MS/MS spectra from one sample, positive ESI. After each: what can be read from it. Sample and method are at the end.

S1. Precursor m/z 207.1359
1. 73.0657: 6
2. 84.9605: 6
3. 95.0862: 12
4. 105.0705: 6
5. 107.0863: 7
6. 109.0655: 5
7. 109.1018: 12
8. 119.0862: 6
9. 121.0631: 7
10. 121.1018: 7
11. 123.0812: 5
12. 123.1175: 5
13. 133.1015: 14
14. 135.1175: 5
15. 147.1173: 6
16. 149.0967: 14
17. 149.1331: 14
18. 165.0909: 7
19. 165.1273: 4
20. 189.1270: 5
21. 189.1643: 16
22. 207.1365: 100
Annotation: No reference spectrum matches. Formula: undetermined. Mass differences fit H2O to 189.1270. Small ions: 135.1175 C10H15+, 133.1015 C10H13+, 123.1175 C9H15+, 109.1018 C8H13+, 95.0862 C7H11+, 73.0657 C4H9O+. Elutes at 870 s.

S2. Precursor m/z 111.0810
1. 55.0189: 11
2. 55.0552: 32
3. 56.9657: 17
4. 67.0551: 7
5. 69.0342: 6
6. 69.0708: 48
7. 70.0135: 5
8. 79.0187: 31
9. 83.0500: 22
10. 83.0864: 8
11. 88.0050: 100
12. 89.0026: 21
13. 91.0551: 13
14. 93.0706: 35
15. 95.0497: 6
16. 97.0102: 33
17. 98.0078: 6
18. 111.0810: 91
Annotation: Ion formula C7H11O+; adduct and structure open. Elutes at 860 s.

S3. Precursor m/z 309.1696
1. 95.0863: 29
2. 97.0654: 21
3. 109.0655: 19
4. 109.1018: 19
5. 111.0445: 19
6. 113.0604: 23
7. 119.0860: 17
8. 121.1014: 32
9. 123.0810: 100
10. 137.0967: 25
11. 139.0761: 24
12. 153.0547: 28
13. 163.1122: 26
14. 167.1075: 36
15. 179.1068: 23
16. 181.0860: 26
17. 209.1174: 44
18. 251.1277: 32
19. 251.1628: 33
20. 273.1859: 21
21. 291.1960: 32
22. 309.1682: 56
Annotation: Best ion formula, uncertain: C15H26NaO5+. This ion alone may not settle the call. Confidence 0.86. Elutes at 857 s.
Peak assignments: 95.0863 C7H11+; 97.0654 C6H9O+; 109.0655 C7H9O+; 109.1018 C8H13+; 111.0445 C6H7O2+ (loss of C9H19NaO3); 113.0604 C6H9O2+ (loss of C9H17NaO3); 119.0860 C9H11+ (loss of C6H15NaO5); 121.1014 C9H13+ (loss of C6H13NaO5); 137.0967 C9H13O+ (loss of C6H13NaO4); 139.0761 C8H11O2+ (loss of C7H15NaO3); 153.0547 C8H9O3+ (loss of C7H17NaO2); 163.1122 C11H15O+ (loss of C4H11NaO4); 167.1075 C10H15O2+ (loss of C5H11NaO3); 251.1277 C12H20NaO4+ (loss of C3H6O); 251.1628 C13H24NaO3+ (loss of C2H2O2); 309.1682 C15H26NaO5+ precursor

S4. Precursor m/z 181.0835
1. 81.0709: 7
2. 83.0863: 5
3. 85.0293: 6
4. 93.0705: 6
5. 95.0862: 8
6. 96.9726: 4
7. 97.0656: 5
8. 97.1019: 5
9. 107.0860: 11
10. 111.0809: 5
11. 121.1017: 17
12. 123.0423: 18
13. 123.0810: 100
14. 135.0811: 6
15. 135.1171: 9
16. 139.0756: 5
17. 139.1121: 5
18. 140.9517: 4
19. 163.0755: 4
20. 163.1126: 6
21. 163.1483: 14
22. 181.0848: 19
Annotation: Best ion formula, uncertain: C8H14NaO3+. This spectrum alone may not be enough to confirm it. Confidence 0.72. Elutes at 861 s.
Peak assignments: 81.0709 C6H9+ (loss of C2H5NaO3); 83.0863 C6H11+ (loss of C2H3NaO3); 85.0293 C4H5O2+ (loss of C4H9NaO); 93.0705 C7H9+ (loss of CH5NaO3); 95.0862 C7H11+ (loss of CH3NaO3); 97.0656 C6H9O+ (loss of C2H5NaO2); 97.1019 C7H13+ (loss of CHNaO3); 107.0860 C8H11+ (loss of H3NaO3); 111.0809 C7H11O+ (loss of CH3NaO2); 123.0423 C5H8NaO2+ (loss of C3H6O); 139.0756 C8H11O2+ (loss of H3NaO); 181.0848 C8H14NaO3+ precursor

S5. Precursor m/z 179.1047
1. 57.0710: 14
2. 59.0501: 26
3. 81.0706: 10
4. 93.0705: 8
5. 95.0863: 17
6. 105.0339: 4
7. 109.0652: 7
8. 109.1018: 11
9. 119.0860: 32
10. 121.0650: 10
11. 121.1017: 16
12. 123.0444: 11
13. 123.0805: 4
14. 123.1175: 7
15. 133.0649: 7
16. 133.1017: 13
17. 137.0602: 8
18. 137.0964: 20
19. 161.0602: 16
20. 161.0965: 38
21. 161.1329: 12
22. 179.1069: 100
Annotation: Likely formula C11H14O2 ([M+H]+, ion C11H15O2+). Confidence 0.80. Elutes at 860 s.
Peak assignments: 57.0710 C4H9+ (loss of C7H6O2); 59.0501 C3H7O+ (loss of C8H8O); 81.0706 C6H9+ (loss of C5H6O2); 93.0705 C7H9+ (loss of C4H6O2); 95.0863 C7H11+ (loss of C4H4O2); 105.0339 C7H5O+ (loss of C4H10O); 109.0652 C7H9O+ (loss of C4H6O); 109.1018 C8H13+ (loss of C3H2O2); 119.0860 C9H11+ (loss of C2H4O2); 121.0650 C8H9O+ (loss of C3H6O); 121.1017 C9H13+ (loss of C2H2O2); 123.0444 C7H7O2+ (loss of C4H8); 123.1175 C9H15+ (loss of C2O2); 133.0649 C9H9O+ (loss of C2H6O); 133.1017 C10H13+ (loss of CH2O2); 137.0602 C8H9O2+ (loss of C3H6); 137.0964 C9H13O+ (loss of C2H2O); 161.0965 C11H13O+ (loss of H2O); 179.1069 C11H15O2+ precursor

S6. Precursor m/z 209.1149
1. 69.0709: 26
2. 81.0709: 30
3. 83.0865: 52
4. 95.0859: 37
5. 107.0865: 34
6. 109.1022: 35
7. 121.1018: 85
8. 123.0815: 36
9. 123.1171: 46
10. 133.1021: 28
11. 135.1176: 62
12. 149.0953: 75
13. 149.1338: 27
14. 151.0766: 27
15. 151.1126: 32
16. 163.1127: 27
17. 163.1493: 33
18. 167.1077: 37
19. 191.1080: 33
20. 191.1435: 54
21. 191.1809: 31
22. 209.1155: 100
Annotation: Best ion formula, uncertain: C10H18NaO3+. This spectrum alone may not be enough to confirm it. Confidence 0.72. Elutes at 869 s.
Peak assignments: 69.0709 C5H9+ (loss of C5H9NaO3); 81.0709 C6H9+ (loss of C4H9NaO3); 83.0865 C6H11+ (loss of C4H7NaO3); 95.0859 C7H11+ (loss of C3H7NaO3); 107.0865 C8H11+ (loss of C2H7NaO3); 109.1022 C8H13+ (loss of C2H5NaO3); 121.1018 C9H13+ (loss of CH5NaO3); 123.1171 C9H15+ (loss of CH3NaO3); 133.1021 C10H13+ (loss of H5NaO3); 135.1176 C10H15+ (loss of H3NaO3); 149.0953 C8H14NaO+ (loss of C2H4O2); 151.1126 C10H15O+ (loss of H3NaO2); 167.1077 C10H15O2+ (loss of H3NaO); 209.1155 C10H18NaO3+ precursor

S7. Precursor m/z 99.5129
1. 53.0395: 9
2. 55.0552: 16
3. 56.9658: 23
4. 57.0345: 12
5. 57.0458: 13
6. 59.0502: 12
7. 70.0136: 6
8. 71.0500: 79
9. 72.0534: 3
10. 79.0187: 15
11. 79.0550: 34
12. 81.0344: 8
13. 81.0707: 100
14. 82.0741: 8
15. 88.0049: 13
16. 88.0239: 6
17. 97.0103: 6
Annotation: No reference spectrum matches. Formula: undetermined. Elutes at 863 s.

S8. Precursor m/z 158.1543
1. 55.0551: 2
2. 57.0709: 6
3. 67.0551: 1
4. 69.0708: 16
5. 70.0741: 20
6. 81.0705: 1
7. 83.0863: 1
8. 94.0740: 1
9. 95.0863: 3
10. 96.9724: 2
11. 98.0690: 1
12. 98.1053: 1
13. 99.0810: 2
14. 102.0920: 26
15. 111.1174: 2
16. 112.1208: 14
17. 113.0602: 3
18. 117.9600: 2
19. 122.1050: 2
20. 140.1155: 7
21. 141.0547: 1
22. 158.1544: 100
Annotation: Likely formula C9H19NO ([M+H]+, ion C9H20NO+). Confidence 0.85. Elutes at 865 s.
Peak assignments: 55.0551 C4H7+ (loss of C5H13NO); 57.0709 C4H9+ (loss of C5H11NO); 69.0708 C5H9+ (loss of C4H11NO); 81.0705 C6H9+ (loss of C3H11NO); 83.0863 C6H11+ (loss of C3H9NO); 95.0863 C7H11+ (loss of C2H9NO); 99.0810 C6H11O+ (loss of C3H9N); 102.0920 C5H12NO+ (loss of C4H8); 111.1174 C8H15+ (loss of CH5NO); 158.1544 C9H20NO+ precursor

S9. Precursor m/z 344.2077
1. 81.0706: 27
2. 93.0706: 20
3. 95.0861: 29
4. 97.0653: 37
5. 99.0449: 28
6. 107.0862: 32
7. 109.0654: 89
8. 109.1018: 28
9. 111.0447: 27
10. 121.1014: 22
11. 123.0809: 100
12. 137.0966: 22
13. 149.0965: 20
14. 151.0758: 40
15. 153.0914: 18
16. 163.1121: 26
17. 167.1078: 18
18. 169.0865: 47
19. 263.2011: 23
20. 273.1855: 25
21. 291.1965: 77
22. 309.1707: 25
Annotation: Likely formula C17H26O6 ([M+NH4]+, ion C17H30NO6+). Confidence 0.86. Elutes at 861 s.
Peak assignments: 81.0706 C6H9+; 93.0706 C7H9+; 95.0861 C7H11+; 97.0653 C6H9O+; 99.0449 C5H7O2+; 107.0862 C8H11+; 109.0654 C7H9O+; 109.1018 C8H13+; 111.0447 C6H7O2+; 121.1014 C9H13+; 137.0966 C9H13O+; 149.0965 C10H13O+ (loss of C7H17NO5); 151.0758 C9H11O2+ (loss of C8H19NO4); 153.0914 C9H13O2+ (loss of C8H17NO4); 163.1121 C11H15O+ (loss of C6H15NO5); 167.1078 C10H15O2+ (loss of C7H15NO4); 169.0865 C9H13O3+ (loss of C8H17NO3); 309.1707 C17H25O5+ (loss of H2O + NH3)

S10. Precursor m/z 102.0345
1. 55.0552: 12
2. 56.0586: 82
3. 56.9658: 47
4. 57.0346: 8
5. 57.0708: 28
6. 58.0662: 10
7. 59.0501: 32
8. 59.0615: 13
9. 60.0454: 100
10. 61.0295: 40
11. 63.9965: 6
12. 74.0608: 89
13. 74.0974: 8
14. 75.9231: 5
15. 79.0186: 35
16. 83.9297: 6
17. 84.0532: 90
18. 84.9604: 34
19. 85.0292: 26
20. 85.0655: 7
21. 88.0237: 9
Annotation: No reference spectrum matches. Formula: undetermined. Elutes at 862 s.

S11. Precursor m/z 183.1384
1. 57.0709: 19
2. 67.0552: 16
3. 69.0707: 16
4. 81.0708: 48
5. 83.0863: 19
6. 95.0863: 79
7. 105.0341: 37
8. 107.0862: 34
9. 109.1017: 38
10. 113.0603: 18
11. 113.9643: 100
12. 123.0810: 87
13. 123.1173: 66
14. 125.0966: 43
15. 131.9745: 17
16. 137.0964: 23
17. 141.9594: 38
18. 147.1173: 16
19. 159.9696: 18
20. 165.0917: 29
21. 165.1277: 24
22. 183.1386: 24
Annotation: Likely formula C11H18O2 ([M+H]+, ion C11H19O2+). Confidence 0.94. Elutes at 859 s.
Peak assignments: 57.0709 C4H9+ (loss of C7H10O2); 67.0552 C5H7+ (loss of C6H12O2); 69.0707 C5H9+ (loss of C6H10O2); 81.0708 C6H9+ (loss of C5H10O2); 83.0863 C6H11+ (loss of C5H8O2); 95.0863 C7H11+ (loss of C4H8O2); 107.0862 C8H11+ (loss of C3H8O2); 109.1017 C8H13+ (loss of C3H6O2); 113.0603 C6H9O2+ (loss of C5H10); 123.1173 C9H15+ (loss of C2H4O2); 125.0966 C8H13O+ (loss of C3H6O); 137.0964 C9H13O+ (loss of C2H6O); 147.1173 C11H15+ (loss of 2 H2O); 165.1277 C11H17O+ (loss of H2O); 183.1386 C11H19O2+ precursor

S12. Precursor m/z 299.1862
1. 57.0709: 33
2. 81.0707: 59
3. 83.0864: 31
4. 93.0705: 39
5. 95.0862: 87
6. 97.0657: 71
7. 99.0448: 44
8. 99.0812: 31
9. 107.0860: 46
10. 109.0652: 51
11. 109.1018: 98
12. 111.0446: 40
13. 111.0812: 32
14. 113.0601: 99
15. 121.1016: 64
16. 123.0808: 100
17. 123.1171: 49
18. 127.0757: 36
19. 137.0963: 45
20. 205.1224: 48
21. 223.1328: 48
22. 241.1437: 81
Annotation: Likely formula C16H26O5 ([M+H]+, ion C16H27O5+). Confidence 0.73. Elutes at 863 s.
Peak assignments: 57.0709 C4H9+; 81.0707 C6H9+; 83.0864 C6H11+; 93.0705 C7H9+; 95.0862 C7H11+; 97.0657 C6H9O+; 99.0448 C5H7O2+; 99.0812 C6H11O+; 107.0860 C8H11+ (loss of C8H16O5); 109.0652 C7H9O+ (loss of C9H18O4); 109.1018 C8H13+ (loss of C8H14O5); 111.0446 C6H7O2+ (loss of C10H20O3); 111.0812 C7H11O+ (loss of C9H16O4); 113.0601 C6H9O2+ (loss of C10H18O3); 121.1016 C9H13+ (loss of C7H14O5); 123.1171 C9H15+ (loss of C7H12O5); 127.0757 C7H11O2+ (loss of C9H16O3); 137.0963 C9H13O+ (loss of C7H14O4); 241.1437 C13H21O4+ (loss of C3H6O)
Chance of each structure for C16H26O5 [M+H]+: CC1CCC2(C)C(C)C(O)OC3OC4(C)CCC1C32OO4: 9%; CC1CCC2C(C)C(O)OC3OC4(C)CCC1C32COO4: 3%; CC1CCC2C(C)C(CO)OC3OC4(C)CCC1C32OO4: 3%; something else: 85%

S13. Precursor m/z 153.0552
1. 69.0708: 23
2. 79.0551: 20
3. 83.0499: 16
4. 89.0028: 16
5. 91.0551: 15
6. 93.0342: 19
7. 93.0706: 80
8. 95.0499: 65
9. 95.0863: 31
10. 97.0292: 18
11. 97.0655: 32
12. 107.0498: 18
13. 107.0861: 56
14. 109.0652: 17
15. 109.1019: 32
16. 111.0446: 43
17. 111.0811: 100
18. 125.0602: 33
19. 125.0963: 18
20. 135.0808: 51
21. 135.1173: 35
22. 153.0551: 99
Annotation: Ion formula C8H9O3+; adduct and structure open. Confidence 1.00. Elutes at 863 s.
Peak assignments: 69.0708 C5H9+ (loss of C3O3); 79.0551 C6H7+ (loss of C2H2O3); 83.0499 C5H7O+ (loss of C3H2O2); 91.0551 C7H7+ (loss of CH2O3); 93.0342 C6H5O+ (loss of C2H4O2); 95.0499 C6H7O+ (loss of C2H2O2); 97.0292 C5H5O2+ (loss of C3H4O); 97.0655 C6H9O+ (loss of C2O2); 107.0498 C7H7O+ (loss of CH2O2); 109.0652 C7H9O+ (loss of CO2); 111.0446 C6H7O2+ (loss of C2H2O); 125.0602 C7H9O2+ (loss of CO); 153.0551 C8H9O3+ precursor

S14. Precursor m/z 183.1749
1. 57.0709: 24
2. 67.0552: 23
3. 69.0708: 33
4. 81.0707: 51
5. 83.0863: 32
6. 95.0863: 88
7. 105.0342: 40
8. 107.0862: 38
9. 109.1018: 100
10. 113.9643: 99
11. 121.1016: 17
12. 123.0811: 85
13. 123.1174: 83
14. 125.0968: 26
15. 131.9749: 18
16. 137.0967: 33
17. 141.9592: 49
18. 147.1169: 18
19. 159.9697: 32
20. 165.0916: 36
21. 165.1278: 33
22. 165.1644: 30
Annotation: Likely formula C12H22O ([M+H]+, ion C12H23O+). Elutes at 852 s.

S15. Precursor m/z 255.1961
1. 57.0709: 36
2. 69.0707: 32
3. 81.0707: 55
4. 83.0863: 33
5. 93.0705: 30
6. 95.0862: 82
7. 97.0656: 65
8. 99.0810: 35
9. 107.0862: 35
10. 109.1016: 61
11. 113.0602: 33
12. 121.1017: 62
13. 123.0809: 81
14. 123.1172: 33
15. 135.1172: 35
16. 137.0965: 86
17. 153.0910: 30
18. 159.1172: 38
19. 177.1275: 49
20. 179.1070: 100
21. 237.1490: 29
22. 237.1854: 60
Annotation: Likely formula C15H26O3 ([M+H]+, ion C15H27O3+). Confidence 0.79. Elutes at 857 s.
Peak assignments: 57.0709 C4H9+ (loss of C11H18O3); 69.0707 C5H9+ (loss of C10H18O3); 81.0707 C6H9+ (loss of C9H18O3); 83.0863 C6H11+ (loss of C9H16O3); 93.0705 C7H9+ (loss of C8H18O3); 95.0862 C7H11+ (loss of C8H16O3); 97.0656 C6H9O+ (loss of C9H18O2); 99.0810 C6H11O+ (loss of C9H16O2); 107.0862 C8H11+ (loss of C7H16O3); 109.1016 C8H13+ (loss of C7H14O3); 113.0602 C6H9O2+ (loss of C9H18O); 121.1017 C9H13+ (loss of C6H14O3); 123.1172 C9H15+ (loss of C6H12O3); 135.1172 C10H15+ (loss of C5H12O3); 137.0965 C9H13O+ (loss of C6H14O2); 153.0910 C9H13O2+ (loss of C6H14O); 159.1172 C12H15+ (loss of C3H12O3); 237.1854 C15H25O2+ (loss of H2O)

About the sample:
Source given for the study: C57BL/6
Mass spectrometer: Q-Exactive
Preparation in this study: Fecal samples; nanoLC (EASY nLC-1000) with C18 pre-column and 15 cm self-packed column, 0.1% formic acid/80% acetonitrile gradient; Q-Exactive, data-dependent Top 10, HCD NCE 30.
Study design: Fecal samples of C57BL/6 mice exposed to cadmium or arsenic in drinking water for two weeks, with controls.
Method: nanoLC Q-Exactive positive DDA
Title: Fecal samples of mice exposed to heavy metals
